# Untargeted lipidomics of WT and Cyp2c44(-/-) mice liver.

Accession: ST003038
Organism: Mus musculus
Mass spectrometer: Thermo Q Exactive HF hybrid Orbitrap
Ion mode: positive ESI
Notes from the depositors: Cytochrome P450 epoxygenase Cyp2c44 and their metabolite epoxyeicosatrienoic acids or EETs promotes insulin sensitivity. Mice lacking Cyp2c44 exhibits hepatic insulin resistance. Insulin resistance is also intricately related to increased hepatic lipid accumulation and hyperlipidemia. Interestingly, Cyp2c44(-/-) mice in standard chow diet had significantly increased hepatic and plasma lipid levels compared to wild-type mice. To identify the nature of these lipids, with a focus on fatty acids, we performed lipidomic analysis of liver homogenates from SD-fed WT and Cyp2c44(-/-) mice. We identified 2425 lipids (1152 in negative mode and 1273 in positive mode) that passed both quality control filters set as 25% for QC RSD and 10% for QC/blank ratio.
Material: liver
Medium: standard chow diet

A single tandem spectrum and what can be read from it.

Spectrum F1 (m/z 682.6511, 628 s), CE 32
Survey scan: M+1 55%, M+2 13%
383.3665 (100, C28H47+), 369.3510 (37, C27H45+), 337.2733 (31), 147.1166 (20, C11H15+), 95.0854 (20, C7H11+), 81.0698 (19, C6H9+), 161.1321 (17, C12H17+), 109.1009 (15, C8H13+), 135.1164 (14, C10H15+), 67.0542 (12, C5H7+), 121.1009 (10), 69.0698 (9, C5H9+), 175.1477 (9, C13H19+), 107.0854 (9, C8H11+), 133.1008 (8, C10H13+), 93.0697 (8, C7H9+), 665.4540 (8), 149.1323 (7, C11H17+), 83.0854 (7, C6H11+), 119.0851 (7, C9H11+), 123.1164 (7), 105.0694 (7, C8H9+)
-> C46H84NO2+; most likely C46H80O2 as [M+NH4]+. No structure assigned. Class: Steroids and steroid derivatives.
Chance of each structure for C46H80O2 [M+NH4]+: SE 28:1/18:1, CCCCCCC=CCCCCCCCCCC(=O)OC1CCC2(C)C(=CCC3C2CCC2(C)C(C(C)CCC(C)C(C)C)CCC32)C1: 0.30; CCCCCC=CCC=CCCCCCCCC(=O)OCC(C)C(C)CCC(C)C1CCC2C3CCC4CCCCC4(C)C3CCC12C: 0.04; other: 0.66
